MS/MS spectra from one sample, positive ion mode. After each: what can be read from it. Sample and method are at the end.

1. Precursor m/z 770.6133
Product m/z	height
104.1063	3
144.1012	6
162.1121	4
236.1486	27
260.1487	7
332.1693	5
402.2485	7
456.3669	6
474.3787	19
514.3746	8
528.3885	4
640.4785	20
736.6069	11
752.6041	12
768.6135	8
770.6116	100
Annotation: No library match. No formula scored well. Precursor loses H2O to 752.6041. Small ions: 104.1063 C5H14NO+. RT 21.2 min.

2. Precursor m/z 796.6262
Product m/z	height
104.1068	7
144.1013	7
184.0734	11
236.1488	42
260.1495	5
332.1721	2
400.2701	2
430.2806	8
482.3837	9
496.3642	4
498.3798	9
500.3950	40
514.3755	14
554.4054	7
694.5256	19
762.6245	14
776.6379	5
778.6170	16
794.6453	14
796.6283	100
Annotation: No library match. No formula scored well. Precursor loses H2O to 778.6170. Small ions: 104.1068 C5H14NO+. Possible markers: 104.1068 (choline). RT 21.2 min.

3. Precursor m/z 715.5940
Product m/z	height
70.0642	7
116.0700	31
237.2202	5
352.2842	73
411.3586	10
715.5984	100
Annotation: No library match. No formula scored well. Small ions: 116.0700 C5H10NO2+, 70.0642 C4H8N+. RT 21.2 min.

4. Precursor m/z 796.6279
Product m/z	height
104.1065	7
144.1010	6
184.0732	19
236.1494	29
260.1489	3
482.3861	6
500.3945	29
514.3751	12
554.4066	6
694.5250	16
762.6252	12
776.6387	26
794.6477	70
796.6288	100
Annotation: Tentative composition C46H86NO9+. Another ion of the same compound would help confirm this. RT 21.2 min.

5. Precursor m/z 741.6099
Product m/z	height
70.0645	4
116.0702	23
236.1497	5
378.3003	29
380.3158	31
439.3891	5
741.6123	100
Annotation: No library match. Formula candidates: C41H81N4O7+ (score 0.11, explains 100%). Small ions: 116.0702 C5H10NO2+, 70.0645 C4H8N+. RT 21.3 min.

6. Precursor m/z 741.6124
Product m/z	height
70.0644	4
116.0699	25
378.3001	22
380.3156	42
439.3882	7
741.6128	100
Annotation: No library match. Formula candidates: C46H81N2O5+ (score 0.16, explains 100%). Small ions: 116.0699 C5H10NO2+, 70.0644 C4H8N+. RT 21.3 min.

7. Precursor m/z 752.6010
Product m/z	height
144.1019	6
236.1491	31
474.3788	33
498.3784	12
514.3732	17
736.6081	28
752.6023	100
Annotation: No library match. Formula candidates: C44H82NO8+ (score 0.84, explains 100%). If right, neutral C44H81NO8, [M+H]+. Under C44H82NO8+: assigned ions: 514.3732 C28H52NO7+, 498.3784 C28H52NO6+, 474.3788 C26H52NO6+, 236.1491 C10H22NO5+, 144.1019 C7H14NO2+. RT 21.3 min.

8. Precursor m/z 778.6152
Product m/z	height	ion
104.1064	4	C5H14NO+
144.1014	5	C7H14NO2+
236.1489	26	C10H22NO5+
480.3675	3	C28H50NO5+
482.3842	11	C28H52NO5+
496.3628	6	C28H50NO6+
498.3788	17	C28H52NO6+
500.3946	63	C28H54NO6+
514.3740	37	C28H52NO7+
762.6233	25
775.5903	4
778.6183	100	C46H84NO8+ (precursor)
Annotation: Tentative composition C46H84NO8+. RT 21.3 min.

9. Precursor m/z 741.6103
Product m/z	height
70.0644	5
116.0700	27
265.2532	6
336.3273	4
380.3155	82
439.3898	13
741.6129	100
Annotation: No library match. No formula scored well. Small ions: 116.0700 C5H10NO2+, 70.0644 C4H8N+. RT 21.3 min.

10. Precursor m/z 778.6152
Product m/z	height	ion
104.1065	6	C5H14NO+
144.1016	5	C7H14NO2+
236.1490	30	C10H22NO5+
482.3840	11	C28H52NO5+
496.3636	6	C28H50NO6+
498.3794	18	C28H52NO6+
500.3948	69	C28H54NO6+
514.3743	38	C28H52NO7+
762.6242	24
775.5888	5
778.6184	100	C46H84NO8+ (precursor)
Annotation: Tentative composition C46H84NO8+. RT 21.4 min.

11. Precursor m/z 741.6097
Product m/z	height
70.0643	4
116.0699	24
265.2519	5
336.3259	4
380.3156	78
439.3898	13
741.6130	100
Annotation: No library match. Formula candidates: C41H81N4O7+ (score 0.12, explains 100%). Small ions: 116.0699 C5H10NO2+, 70.0643 C4H8N+. RT 21.4 min.

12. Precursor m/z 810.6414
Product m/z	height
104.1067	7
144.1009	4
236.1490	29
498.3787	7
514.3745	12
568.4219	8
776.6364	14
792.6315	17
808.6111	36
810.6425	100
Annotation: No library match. No formula scored well. Precursor loses H2O to 792.6315. Small ions: 104.1067 C5H14NO+. Possible markers: 104.1067 (choline). RT 21.4 min.

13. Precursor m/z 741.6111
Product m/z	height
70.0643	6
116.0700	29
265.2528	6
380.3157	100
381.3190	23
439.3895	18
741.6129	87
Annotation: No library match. No formula scored well. Small ions: 116.0700 C5H10NO2+, 70.0643 C4H8N+. RT 21.4 min.

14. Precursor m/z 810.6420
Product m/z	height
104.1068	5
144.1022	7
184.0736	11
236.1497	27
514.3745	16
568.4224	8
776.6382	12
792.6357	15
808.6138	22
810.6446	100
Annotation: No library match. No formula scored well. Small ions: 144.1022 C7H14NO2+, 104.1068 C5H14NO+. Possible markers: 104.1068 (choline). RT 21.4 min.

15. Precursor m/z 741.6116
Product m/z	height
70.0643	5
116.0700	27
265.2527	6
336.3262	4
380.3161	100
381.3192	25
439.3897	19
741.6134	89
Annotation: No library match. No formula scored well. Small ions: 116.0700 C5H10NO2+, 70.0643 C4H8N+. RT 21.6 min.

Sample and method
Source: Dichothrix
Instrument: impact II
Preparation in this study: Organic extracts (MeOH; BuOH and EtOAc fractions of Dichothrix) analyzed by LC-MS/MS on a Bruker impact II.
Sample metadata: extract: butanol
Dataset: Sea Urchin Feeding studies
MassIVE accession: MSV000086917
